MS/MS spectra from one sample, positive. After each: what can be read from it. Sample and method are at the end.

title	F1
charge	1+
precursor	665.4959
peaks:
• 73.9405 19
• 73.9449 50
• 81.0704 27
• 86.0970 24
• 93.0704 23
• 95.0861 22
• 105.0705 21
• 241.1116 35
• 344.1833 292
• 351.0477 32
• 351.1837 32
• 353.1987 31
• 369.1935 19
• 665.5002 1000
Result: Best ion formula, uncertain: C37H70NaO8+. The call may need more than this one scan. RT = 643 s

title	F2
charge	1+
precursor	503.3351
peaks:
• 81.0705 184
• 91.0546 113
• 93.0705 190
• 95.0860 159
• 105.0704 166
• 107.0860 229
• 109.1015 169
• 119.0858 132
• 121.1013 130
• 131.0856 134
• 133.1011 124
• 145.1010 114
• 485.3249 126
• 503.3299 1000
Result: Mass differences fit H2O to 485.3249. Fragments with one fitting formula: 109.1015 C8H13+, 107.0860 C8H11+, 105.0704 C8H9+, 95.0860 C7H11+, 93.0705 C7H9+. RT = 644 s

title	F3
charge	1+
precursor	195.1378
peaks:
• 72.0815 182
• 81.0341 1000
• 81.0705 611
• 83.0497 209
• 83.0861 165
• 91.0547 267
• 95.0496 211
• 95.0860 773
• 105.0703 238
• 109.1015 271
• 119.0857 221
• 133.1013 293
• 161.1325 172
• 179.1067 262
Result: Fragments with one fitting formula: 133.1013 C10H13+, 109.1015 C8H13+, 95.0860 C7H11+, 81.0705 C6H9+, 81.0341 C5H5O+. RT = 645 s

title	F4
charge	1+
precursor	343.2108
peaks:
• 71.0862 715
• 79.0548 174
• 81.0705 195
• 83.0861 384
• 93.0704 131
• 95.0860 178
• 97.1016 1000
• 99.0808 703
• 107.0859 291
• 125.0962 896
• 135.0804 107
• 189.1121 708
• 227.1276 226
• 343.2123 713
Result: Fragments with one fitting formula: 125.0962 C8H13O+, 107.0859 C8H11+, 99.0808 C6H11O+, 97.1016 C7H13+, 83.0861 C6H11+. RT = 647 s

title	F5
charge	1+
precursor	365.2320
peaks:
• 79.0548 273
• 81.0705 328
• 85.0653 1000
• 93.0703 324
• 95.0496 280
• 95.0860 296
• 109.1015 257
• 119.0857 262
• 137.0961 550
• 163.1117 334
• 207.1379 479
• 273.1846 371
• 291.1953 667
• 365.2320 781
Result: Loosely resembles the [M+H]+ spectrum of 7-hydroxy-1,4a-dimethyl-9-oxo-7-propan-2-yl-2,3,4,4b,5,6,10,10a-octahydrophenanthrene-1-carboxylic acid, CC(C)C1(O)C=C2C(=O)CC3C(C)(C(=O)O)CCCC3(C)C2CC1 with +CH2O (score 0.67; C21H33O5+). Formula candidates: C21H33O5+ (95% of fragment height). If C21H33O5+: peaks explained: 291.1953 C18H27O3+, 207.1379 C13H19O2+, 137.0961 C9H13O+, 85.0653 C5H9O+. RT = 647 s

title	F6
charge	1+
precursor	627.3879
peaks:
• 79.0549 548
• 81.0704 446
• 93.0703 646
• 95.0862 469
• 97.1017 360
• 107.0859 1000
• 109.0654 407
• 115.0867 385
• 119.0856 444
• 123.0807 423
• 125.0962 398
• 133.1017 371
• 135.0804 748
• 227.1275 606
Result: Fragments with one fitting formula: 135.0804 C9H11O+, 107.0859 C8H11+, 95.0862 C7H11+, 93.0703 C7H9+, 79.0549 C6H7+. RT = 649 s

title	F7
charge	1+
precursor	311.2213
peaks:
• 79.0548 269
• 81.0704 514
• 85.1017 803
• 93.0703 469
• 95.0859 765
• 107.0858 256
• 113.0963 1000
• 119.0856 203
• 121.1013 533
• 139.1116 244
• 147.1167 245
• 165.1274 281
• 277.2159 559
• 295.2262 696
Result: Ion formula C18H31O4+; adduct and structure open. This scan alone may not settle the call. RT = 649 s

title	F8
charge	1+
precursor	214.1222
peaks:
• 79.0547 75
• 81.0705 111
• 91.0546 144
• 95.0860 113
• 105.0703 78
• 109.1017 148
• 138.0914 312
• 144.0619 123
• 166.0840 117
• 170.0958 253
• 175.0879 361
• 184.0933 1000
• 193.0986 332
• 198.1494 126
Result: Fragments with one fitting formula: 138.0914 C8H12NO+, 109.1017 C8H13+, 105.0703 C8H9+, 95.0860 C7H11+, 91.0546 C7H7+. RT = 649 s

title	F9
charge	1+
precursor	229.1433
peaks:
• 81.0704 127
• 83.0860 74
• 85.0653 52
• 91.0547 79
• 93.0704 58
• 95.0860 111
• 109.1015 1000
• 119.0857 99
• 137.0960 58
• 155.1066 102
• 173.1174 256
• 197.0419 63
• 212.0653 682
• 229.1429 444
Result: Fragments: 173.1174 C9H17O3+, 109.1015 C8H13+, 95.0860 C7H11+, 81.0704 C6H9+. Likely formula C12H20O4 ([M+H]+, ion C12H21O4+). RT = 650 s

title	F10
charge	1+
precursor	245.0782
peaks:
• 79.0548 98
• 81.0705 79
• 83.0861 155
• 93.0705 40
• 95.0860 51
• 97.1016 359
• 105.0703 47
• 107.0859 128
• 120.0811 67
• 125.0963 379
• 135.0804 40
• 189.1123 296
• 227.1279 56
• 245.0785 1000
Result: Fragments with one fitting formula: 125.0963 C8H13O+, 107.0859 C8H11+, 83.0861 C6H11+, 81.0705 C6H9+, 79.0548 C6H7+. RT = 652 s

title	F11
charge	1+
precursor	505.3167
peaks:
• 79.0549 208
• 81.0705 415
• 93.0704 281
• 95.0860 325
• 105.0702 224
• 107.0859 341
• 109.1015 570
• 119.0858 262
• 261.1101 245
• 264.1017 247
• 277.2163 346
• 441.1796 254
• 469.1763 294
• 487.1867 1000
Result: Fragments with one fitting formula: 109.1015 C8H13+, 107.0859 C8H11+, 95.0860 C7H11+, 93.0704 C7H9+, 81.0705 C6H9+. RT = 657 s

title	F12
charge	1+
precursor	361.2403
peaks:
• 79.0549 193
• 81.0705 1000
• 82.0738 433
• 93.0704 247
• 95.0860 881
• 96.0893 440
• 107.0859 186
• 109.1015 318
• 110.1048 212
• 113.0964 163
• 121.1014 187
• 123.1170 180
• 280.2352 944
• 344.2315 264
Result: Fragments with one fitting formula: 109.1015 C8H13+, 95.0860 C7H11+, 93.0704 C7H9+, 81.0705 C6H9+, 79.0549 C6H7+. RT = 657 s

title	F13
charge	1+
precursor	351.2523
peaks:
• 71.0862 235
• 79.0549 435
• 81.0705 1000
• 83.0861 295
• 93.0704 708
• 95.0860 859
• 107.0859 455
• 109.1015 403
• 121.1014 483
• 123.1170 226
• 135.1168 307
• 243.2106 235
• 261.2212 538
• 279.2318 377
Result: A weak lead: FA 18:3 ester of lactic acid, C21H34O4, [M+H]+. RT = 658 s

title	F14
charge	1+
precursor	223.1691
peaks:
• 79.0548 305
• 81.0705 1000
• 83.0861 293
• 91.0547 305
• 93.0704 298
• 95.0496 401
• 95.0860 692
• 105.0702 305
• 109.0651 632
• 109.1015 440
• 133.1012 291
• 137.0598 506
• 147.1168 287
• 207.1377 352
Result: Likely formula C14H22O2 ([M+H]+, ion C14H23O2+). RT = 660 s.
Structure candidates for C14H22O2 [M+H]+, most likely first: 0.17 2,5-Di-tert-butylhydroquinone, CC(C)(C)c1cc(O)c(C(C)(C)C)cc1O; 0.04 2,6-Di-tert-butylhydroquinone, CC(C)(C)c1cc(O)cc(C(C)(C)C)c1O; 0.79 not listed

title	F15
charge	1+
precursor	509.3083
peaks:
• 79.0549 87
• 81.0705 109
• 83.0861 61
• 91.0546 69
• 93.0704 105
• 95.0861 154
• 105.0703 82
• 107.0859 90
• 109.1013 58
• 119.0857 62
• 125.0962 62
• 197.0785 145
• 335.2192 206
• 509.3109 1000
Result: Formula candidates: C26H46NaO8+ (91% of fragment height). Fragments with one fitting formula: 107.0859 C8H11+, 105.0703 C8H9+, 95.0861 C7H11+, 93.0704 C7H9+, 81.0705 C6H9+. RT = 661 s

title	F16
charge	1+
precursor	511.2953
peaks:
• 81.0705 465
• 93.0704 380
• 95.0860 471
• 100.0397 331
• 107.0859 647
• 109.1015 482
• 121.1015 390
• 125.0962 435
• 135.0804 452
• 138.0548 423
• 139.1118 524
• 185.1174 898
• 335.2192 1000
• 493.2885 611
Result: Fragments with one fitting formula: 139.1118 C9H15O+, 109.1015 C8H13+, 107.0859 C8H11+, 95.0860 C7H11+, 81.0705 C6H9+. RT = 662 s

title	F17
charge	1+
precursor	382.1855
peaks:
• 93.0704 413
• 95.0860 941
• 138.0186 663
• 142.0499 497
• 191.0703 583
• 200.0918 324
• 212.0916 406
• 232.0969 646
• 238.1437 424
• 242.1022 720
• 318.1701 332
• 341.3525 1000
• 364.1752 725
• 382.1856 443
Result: Ion formula C19H28NO7+; adduct and structure open. RT = 664 s

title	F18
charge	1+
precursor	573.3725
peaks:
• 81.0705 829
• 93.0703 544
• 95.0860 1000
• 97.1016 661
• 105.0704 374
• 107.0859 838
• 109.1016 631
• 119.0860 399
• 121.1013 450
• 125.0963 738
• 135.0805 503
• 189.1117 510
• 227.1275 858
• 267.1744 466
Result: Fragments with one fitting formula: 125.0963 C8H13O+, 107.0859 C8H11+, 97.1016 C7H13+, 95.0860 C7H11+, 81.0705 C6H9+. RT = 669 s

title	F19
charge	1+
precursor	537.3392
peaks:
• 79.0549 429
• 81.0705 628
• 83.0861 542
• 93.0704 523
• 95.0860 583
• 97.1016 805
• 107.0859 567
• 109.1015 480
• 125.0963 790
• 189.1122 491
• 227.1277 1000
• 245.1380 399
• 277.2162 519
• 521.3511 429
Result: Formula candidates: C28H50NaO8+ (91% of fragment height). Fragments with one fitting formula: 125.0963 C8H13O+, 107.0859 C8H11+, 97.1016 C7H13+, 95.0860 C7H11+, 81.0705 C6H9+. RT = 670 s

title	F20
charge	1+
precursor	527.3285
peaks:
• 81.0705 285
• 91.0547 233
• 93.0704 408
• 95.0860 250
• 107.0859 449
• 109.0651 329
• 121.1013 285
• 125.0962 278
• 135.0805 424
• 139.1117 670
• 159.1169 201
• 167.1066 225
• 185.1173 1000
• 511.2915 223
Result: Formula candidates: C32H48O4P+ (96% of fragment height). Fragments with one fitting formula: 139.1117 C9H15O+, 135.0805 C9H11O+, 109.0651 C7H9O+, 107.0859 C8H11+, 93.0704 C7H9+. RT = 672 s

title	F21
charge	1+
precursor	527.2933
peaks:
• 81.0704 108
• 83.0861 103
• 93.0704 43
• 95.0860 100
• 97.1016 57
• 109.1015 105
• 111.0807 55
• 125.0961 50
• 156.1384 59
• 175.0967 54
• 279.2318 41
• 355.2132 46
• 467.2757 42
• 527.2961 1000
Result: Fragments with one fitting formula: 156.1384 C9H18NO+, 109.1015 C8H13+, 95.0860 C7H11+, 83.0861 C6H11+, 81.0704 C6H9+. RT = 674 s

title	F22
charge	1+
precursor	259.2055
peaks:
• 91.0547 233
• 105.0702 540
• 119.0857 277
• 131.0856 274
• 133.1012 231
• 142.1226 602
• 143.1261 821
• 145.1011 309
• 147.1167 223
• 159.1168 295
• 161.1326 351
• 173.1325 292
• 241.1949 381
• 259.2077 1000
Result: Mass differences fit H2O to 241.1949. Fragments with one fitting formula: 173.1325 C13H17+, 161.1326 C12H17+, 159.1168 C12H15+, 145.1011 C11H13+, 105.0702 C8H9+. RT = 675 s

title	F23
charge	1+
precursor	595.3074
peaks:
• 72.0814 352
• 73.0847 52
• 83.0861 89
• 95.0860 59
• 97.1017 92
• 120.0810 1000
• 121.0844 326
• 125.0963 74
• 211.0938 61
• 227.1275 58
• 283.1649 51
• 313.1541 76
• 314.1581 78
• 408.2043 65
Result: Fragments with one fitting formula: 125.0963 C8H13O+, 120.0810 C8H10N+, 97.1017 C7H13+, 95.0860 C7H11+, 83.0861 C6H11+. RT = 676 s

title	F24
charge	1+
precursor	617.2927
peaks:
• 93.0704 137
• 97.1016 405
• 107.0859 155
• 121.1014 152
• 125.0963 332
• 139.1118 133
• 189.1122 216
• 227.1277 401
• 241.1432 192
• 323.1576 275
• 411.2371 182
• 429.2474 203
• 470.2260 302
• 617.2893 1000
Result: Fragments with one fitting formula: 125.0963 C8H13O+, 121.1014 C9H13+, 107.0859 C8H11+, 97.1016 C7H13+, 93.0704 C7H9+. RT = 678 s

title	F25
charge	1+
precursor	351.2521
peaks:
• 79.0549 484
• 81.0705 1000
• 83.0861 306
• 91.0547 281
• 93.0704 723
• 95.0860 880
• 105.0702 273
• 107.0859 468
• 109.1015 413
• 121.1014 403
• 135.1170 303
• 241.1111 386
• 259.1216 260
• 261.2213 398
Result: Best ion formula, uncertain: C21H35O4+. RT = 678 s

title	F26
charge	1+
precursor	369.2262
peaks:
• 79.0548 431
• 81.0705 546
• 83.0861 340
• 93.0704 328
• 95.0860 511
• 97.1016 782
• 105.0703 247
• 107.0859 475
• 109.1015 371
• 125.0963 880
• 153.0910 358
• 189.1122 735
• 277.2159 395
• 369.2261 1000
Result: Likely formula C20H32O6 ([M+H]+, ion C20H33O6+). RT = 681 s

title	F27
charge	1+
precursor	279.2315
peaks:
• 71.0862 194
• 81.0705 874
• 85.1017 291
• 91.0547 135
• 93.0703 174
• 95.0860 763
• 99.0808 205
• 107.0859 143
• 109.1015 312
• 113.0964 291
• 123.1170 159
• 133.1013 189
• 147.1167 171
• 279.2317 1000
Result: Likely the lipid FA 18:3 (C18H30O2, [M+H]+). RT = 682 s

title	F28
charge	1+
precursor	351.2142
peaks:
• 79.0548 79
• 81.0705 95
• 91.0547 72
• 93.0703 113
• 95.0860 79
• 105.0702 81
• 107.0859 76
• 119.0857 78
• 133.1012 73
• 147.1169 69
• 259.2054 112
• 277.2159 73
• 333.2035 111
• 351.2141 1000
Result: Best ion formula, uncertain: C18H32NaO5+. The call may need more than this one scan. RT = 682 s

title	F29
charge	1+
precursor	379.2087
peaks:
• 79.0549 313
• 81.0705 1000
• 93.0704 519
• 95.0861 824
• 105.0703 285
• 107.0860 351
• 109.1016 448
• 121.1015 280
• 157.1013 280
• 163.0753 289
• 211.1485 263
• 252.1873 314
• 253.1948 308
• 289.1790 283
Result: Formula candidates: C25H31OS+ (86% of fragment height); C19H32NaO6+ (81% of fragment height). Fragments with one fitting formula: 109.1016 C8H13+, 107.0860 C8H11+, 95.0861 C7H11+, 93.0704 C7H9+, 81.0705 C6H9+. RT = 683 s

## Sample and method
Mass spectrometer: Q Exactive
Medium: OBA agar
Extract: ethyl acetate
Run type: medium control
Dataset: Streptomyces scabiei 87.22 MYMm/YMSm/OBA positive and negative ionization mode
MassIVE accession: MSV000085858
